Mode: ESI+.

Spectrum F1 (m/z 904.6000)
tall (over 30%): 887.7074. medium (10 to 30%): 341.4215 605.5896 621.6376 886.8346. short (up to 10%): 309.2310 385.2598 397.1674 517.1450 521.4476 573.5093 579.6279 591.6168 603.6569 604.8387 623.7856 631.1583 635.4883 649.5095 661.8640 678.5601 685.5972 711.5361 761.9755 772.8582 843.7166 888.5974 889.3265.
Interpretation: Ion formula probably C47H87NO13P+. Some main peaks are unassigned, so the spectrum may be mixed. RT = 2754 s

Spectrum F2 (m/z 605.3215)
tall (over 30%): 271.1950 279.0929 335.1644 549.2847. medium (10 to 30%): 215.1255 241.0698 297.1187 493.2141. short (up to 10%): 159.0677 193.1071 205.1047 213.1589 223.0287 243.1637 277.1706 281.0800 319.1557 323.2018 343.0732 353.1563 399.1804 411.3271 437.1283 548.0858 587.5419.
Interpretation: The ion is C33H51O6P2+. This scan alone may not settle the call. RT = 2759 s

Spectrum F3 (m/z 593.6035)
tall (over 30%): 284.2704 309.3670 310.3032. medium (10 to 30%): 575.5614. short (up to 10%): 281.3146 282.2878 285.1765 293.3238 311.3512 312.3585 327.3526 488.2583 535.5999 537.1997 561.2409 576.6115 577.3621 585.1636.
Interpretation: Ion formula probably C38H77N2O2+. This scan alone may not settle the call. Some main peaks are unassigned, so the spectrum may be mixed. RT = 2760 s

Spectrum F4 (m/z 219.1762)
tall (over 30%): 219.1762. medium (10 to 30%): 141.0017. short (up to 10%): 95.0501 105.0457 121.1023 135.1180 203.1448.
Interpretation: Likely formula C15H22O ([M+H]+, ion C15H23O+). RT = 2762 s

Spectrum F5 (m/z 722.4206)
tall (over 30%): 532.2833 [C29H39N3NaO5+] 722.4212 [C42H57N3NaO6+ precursor]. medium (10 to 30%): 213.1268 [C13H18NaO+]. short (up to 10%): 191.1447 [C13H19O+].
Interpretation: Likely formula C42H57N3O6 ([M+Na]+, ion C42H57N3NaO6+). Class: Benzene and substituted derivatives. Estimated probability 0.89. RT = 2764 s.
Structure candidates for C42H57N3O6 [M+Na]+, most likely first: Antioxidant TH-1790, Cc1cc(C(C)(C)C)c(O)c(C)c1Cn1c(=O)n(Cc2c(C)cc(C(C)(C)C)c(O)c2C)c(=O)n(Cc2c(C)cc(C(C)(C)C)c(O)c2C)c1=O 0.30; CCc1cc(Cn2c(=O)n(Cc3cc(CC)c(O)c(C(C)(C)C)c3)c(=O)n(Cc3cc(CC)c(O)c(C(C)(C)C)c3)c2=O)cc(C(C)(C)C)c1O 0.04; CC(C)c1cc(Cn2c(=O)n(Cc3cc(C(C)C)c(O)c(C(C)C)c3)c(=O)n(Cc3cc(C(C)C)c(O)c(C(C)C)c3)c2=O)cc(C(C)C)c1O 0.04; none of these 0.62

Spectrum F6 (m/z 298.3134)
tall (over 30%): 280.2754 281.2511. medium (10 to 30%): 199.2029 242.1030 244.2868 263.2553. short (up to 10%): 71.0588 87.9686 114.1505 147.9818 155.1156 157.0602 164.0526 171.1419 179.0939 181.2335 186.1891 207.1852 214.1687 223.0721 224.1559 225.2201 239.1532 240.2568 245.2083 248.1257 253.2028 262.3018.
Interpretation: Ion formula probably C19H40NO+. RT = 2768 s

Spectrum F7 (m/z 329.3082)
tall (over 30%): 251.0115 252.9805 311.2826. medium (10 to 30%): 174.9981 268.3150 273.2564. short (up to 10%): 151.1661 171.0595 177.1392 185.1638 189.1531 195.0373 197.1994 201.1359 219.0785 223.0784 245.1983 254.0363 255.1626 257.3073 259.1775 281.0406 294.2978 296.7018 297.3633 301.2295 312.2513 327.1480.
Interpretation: Ion formula probably C20H41O3+. Some main peaks are unassigned, so the spectrum may be mixed. RT = 2772 s

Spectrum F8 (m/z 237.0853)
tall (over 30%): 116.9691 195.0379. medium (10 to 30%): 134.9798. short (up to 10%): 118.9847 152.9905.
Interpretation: Reads as calcium adduct ion (CaC8H21O3S+). Estimated probability 0.93. RT = 2776 s

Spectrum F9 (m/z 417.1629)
tall (over 30%): 117.0111 417.1627 [C19H31O6P2+ precursor]. medium (10 to 30%): 147.0219 [C5H8O3P+] 147.1182 [C11H15+] 165.0326 229.0045 [C5H11O6P2+] 361.0997 [C15H23O6P2+ (loss of C4H8)]. short (up to 10%): 119.0865 [C9H11+] 153.1396 159.0217 [C6H8O3P+] 159.0819 161.1343 181.0358 188.1660 189.1655 199.0466 210.9938 [C5H9O5P2+] 215.0851 [C10H16O3P+] 215.1448 [C15H19O+] 223.0538 [C11H12O3P+] 269.2500 271.2079 279.1164 305.0363 [C11H15O6P2+] 331.0887 [C14H21O5P2+ (loss of C5H10O)] 346.9766 387.1518 [C18H29O5P2+ (loss of CH2O)] 389.3838.
Interpretation: Tentatively CC(C)(C)c1ccc(OP2OCC3(COP(O)OC3)CO2)c(C(C)(C)C)c1 or a related isomer (C19H30O6P2, [M+H]+). Estimated probability 0.52. RT = 2777 s.
Structure candidates for C19H30O6P2 [M+H]+, most likely first: CC(C)(C)c1ccc(OP2OCC3(COP(O)OC3)CO2)c(C(C)(C)C)c1 0.35; CC(C)(C)c1cccc(C(C)(C)C)c1OP1OCC2(COP(O)OC2)CO1 (in silico) 0.03; none of these 0.62

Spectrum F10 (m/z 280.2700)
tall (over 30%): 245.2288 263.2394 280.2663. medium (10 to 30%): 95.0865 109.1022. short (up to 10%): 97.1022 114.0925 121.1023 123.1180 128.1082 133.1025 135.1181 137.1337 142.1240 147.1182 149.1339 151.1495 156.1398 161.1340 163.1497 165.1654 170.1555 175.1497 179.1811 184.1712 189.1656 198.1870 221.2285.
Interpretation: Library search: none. Formula: undetermined. RT = 2782 s

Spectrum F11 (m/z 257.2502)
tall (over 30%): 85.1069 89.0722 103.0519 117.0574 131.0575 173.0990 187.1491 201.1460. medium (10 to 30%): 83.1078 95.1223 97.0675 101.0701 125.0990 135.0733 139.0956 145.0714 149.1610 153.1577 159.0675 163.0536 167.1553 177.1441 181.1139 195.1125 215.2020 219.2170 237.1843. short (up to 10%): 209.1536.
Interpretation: Ion formula probably C16H33O2+. This scan alone may not settle the call. Some main peaks are unassigned, so the spectrum may be mixed. RT = 2792 s

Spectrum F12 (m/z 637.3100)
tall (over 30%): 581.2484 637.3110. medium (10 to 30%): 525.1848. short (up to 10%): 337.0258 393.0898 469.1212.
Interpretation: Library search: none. Formula candidates: C33H49O10S+ (score 0.57, explains 100%). Top candidate: [M+H]+ of C33H48O10S. If C33H49O10S+: assigned ions: 581.2484 C29H41O10S+, 525.1848 C25H33O10S+, 393.0898 C15H21O10S+. Losses from the precursor: C4H8 to 581.2484. RT = 2793 s

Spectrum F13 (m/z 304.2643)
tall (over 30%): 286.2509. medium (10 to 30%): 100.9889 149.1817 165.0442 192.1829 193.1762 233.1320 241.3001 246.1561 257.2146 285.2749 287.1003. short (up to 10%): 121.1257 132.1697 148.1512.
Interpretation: Ion formula probably C18H35NNaO+. Another ion of the same compound would help confirm this. RT = 2797 s

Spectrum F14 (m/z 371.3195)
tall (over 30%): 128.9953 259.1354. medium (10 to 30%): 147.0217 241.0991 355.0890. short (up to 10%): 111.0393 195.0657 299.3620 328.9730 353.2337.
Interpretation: The ion is C22H43O4+. This scan alone may not settle the call. Some main peaks are unassigned, so the spectrum may be mixed. RT = 2798 s

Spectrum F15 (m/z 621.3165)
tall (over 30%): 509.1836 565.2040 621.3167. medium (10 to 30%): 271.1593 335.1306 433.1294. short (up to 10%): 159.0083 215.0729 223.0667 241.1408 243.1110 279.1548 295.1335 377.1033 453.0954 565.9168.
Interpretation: The ion is C33H51O7P2+. This scan alone may not settle the call. RT = 2810 s

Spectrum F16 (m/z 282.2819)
tall (over 30%): 247.2444 [C18H31+ (loss of H2O + NH3)] 282.2819 [C18H36NO+ precursor]. medium (10 to 30%): 97.1022 [C7H13+] 111.1180 [C8H15+] 114.0925 [C6H12NO+] 135.1181 [C10H15+] 265.2553 [C18H33O+ (loss of NH3)]. short (up to 10%): 95.0865 [C7H11+] 97.0658 [C6H9O+] 100.0767 [C5H10NO+] 109.1023 [C8H13+] 111.0816 [C7H11O+] 121.1023 [C9H13+] 123.1180 [C9H15+] 125.0972 [C8H13O+] 125.1337 [C9H17+] 128.1083 [C7H14NO+] 139.1130 [C9H15O+] 142.1240 [C8H16NO+] 149.1339 [C11H17+] 153.1290 [C10H17O+] 156.1399 [C9H18NO+] 163.1497 170.1555 [C10H20NO+] 177.1656 184.1712 [C11H22NO+ (loss of C7H14)] 191.1815 198.1873 [C12H24NO+ (loss of C6H12)].
Interpretation: A weak lead: FA 18:1 amide, C18H35NO, [M+H]+. Estimated probability 0.50. RT = 2811 s

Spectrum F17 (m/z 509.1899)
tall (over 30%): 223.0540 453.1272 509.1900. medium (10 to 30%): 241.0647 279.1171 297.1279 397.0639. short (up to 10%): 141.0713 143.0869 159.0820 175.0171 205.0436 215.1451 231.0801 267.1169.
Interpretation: Reads as metal adduct ion. Estimated probability 0.66. RT = 2824 s

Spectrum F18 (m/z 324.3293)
tall (over 30%): 324.3291 [C21H42NO+ precursor]. medium (10 to 30%): 97.1021 [C7H13+] 289.2917 [C21H37+ (loss of H2O + NH3)] 307.3022 [C21H39O+ (loss of NH3)]. short (up to 10%): 95.0864 [C7H11+] 100.0766 [C5H10NO+] 109.1022 [C8H13+] 111.1179 [C8H15+] 114.0924 [C6H12NO+] 121.1022 [C9H13+] 123.1180 [C9H15+] 125.0973 [C8H13O+] 128.1082 [C7H14NO+] 135.1180 [C10H15+] 139.1129 [C9H15O+] 142.1239 [C8H16NO+] 149.1338 [C11H17+] 153.1287 [C10H17O+] 156.1396 [C9H18NO+] 163.1496 [C12H19+] 170.1555 [C10H20NO+] 177.1654 [C13H21+] 184.1712 [C11H22NO+] 198.1871 [C12H24NO+] 212.2027 [C13H26NO+] 226.2186 [C14H28NO+ (loss of C7H14)] 240.2344 [C15H30NO+ (loss of C6H12)] 268.2660 [C17H34NO+ (loss of C4H8)].
Interpretation: Likely formula C21H41NO ([M+H]+, ion C21H42NO+). Class: Fatty Acyls. Estimated probability 0.94. RT = 2825 s

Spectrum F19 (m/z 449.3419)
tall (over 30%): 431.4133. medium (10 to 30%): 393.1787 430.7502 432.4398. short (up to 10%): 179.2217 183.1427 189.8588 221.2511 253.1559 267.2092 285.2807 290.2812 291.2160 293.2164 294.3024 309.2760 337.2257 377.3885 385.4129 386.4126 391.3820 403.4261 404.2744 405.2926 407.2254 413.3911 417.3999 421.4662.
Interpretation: Ion formula probably C26H45N2O4+. This scan alone may not settle the call. Some main peaks are unassigned, so the spectrum may be mixed. RT = 2833 s

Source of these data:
Species: Mus musculus
Acquired on: LTQ Orbitrap Velos
Preparation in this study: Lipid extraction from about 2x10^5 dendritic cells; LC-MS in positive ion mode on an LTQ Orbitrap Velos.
Run details: time: 12 h; material: dendritic cells; treatment: mock inoculum; method: lipidomics, positive mode, LTQ Orbitrap Velos
Data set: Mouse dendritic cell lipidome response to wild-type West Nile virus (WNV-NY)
Keywords: omics, proteomics, West Nile virus
